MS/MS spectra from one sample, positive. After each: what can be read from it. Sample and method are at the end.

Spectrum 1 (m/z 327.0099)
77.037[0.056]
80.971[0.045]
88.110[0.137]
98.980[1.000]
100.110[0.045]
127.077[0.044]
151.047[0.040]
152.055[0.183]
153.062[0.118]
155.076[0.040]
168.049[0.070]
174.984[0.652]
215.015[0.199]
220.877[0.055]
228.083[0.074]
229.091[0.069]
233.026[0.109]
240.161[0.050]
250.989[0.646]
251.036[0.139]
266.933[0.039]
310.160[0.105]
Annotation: The ion is C9H19Cl3O4P+. A better scan would help confirm this. Elutes at 0.1 min.

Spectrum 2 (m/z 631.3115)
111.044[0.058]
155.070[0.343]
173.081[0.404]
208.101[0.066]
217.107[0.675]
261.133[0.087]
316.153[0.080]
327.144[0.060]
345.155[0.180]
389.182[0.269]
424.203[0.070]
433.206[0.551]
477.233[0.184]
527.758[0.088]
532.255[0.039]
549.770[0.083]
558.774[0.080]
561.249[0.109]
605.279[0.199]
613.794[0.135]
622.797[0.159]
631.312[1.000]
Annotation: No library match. Candidate ion formulas, none certain: C34H47O11+ (score 0.20, explains 68%). Elutes at 0.3 min.

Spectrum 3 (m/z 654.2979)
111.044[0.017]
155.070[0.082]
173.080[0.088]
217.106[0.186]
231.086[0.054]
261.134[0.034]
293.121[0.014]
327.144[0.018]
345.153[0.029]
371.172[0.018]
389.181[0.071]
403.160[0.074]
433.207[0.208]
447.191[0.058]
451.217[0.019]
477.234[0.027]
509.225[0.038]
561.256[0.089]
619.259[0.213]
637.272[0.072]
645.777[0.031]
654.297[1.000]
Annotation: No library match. No confident formula. Neutral losses: NH3 to 637.272, H2O + NH3 to 619.259. Elutes at 0.3 min.

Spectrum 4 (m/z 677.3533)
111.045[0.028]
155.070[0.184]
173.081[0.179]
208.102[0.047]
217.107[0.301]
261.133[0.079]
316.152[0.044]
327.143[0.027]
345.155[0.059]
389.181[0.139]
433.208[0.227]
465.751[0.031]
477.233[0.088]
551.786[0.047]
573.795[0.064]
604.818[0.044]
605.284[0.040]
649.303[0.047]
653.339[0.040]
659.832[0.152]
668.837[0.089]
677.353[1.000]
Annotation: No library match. Candidate ion formulas, none certain: C36H53O12+ (score 0.15, explains 59%). By mass alone: 111.045 C6H7O2+. Elutes at 0.3 min.

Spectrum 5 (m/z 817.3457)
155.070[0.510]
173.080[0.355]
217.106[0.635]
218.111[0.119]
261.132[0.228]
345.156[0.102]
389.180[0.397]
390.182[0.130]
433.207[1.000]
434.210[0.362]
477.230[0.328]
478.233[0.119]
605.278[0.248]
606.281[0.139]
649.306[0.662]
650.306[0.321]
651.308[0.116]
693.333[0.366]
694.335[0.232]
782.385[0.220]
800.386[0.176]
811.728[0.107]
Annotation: Ion C36H58NaO19+, likely [M+Na]+ of C36H58O19; structure open. This ion alone may not settle the call. Estimated probability 0.83. Elutes at 0.3 min.
Assigned peaks: m/z 155.070 C8H11O3+; m/z 173.080 C8H13O4+; m/z 345.156 C16H25O8+; m/z 477.230 C20H38NaO11+

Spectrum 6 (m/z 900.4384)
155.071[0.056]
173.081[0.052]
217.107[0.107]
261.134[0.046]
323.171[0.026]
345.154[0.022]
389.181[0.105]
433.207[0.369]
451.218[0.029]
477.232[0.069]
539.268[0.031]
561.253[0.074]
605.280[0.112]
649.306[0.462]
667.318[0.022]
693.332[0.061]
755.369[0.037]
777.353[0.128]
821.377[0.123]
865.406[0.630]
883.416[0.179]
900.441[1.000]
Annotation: Best ion formula, uncertain: C40H70NO21+. Estimated probability 0.59. Elutes at 0.3 min.
Assigned peaks: m/z 155.071 C8H11O3+; m/z 173.081 C8H13O4+; m/z 217.107 C10H17O5+; m/z 261.134 C12H21O6+; m/z 323.171 C14H27O8+; m/z 389.181 C18H29O9+; m/z 433.207 C20H33O10+; m/z 451.218 C20H35O11+; m/z 477.232 C22H37O11+; m/z 539.268 C24H43O13+; m/z 561.253 C26H41O13+; m/z 605.280 C28H45O14+; m/z 649.306 C30H49O15+; m/z 693.332 C32H53O16+; m/z 755.369 C34H59O18+; m/z 821.377 C38H61O19+ (loss of C2H9NO2); m/z 865.406 C40H65O20+ (loss of H2O + NH3); m/z 883.416 C40H67O21+ (loss of NH3); m/z 900.441 precursor

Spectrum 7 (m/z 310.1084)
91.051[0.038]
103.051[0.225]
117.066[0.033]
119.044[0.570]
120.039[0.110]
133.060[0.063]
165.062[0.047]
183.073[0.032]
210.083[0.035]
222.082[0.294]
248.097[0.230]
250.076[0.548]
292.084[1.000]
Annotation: Best ion formula, uncertain: C18H16NO4+. A better scan would help confirm this. Some main peaks are unassigned, so the spectrum may be mixed. Elutes at 0.3 min.

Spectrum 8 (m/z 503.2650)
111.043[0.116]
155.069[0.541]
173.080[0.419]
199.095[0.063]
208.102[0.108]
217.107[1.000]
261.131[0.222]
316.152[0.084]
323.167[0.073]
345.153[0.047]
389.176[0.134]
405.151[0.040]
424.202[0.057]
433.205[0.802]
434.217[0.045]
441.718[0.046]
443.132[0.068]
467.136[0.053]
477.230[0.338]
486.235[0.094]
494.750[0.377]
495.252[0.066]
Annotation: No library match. Candidate ion formulas, none certain: C26H39N4O4S+ (score 0.10, explains 68%). Elutes at 0.4 min.

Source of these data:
Organism or sample type: Homo sapiens
Run details: clinical group: scleroderma with PAH; treatment: peak exercise; material: plasma; method: reversed-phase LC-MS, positive mode, QTOF
Dataset: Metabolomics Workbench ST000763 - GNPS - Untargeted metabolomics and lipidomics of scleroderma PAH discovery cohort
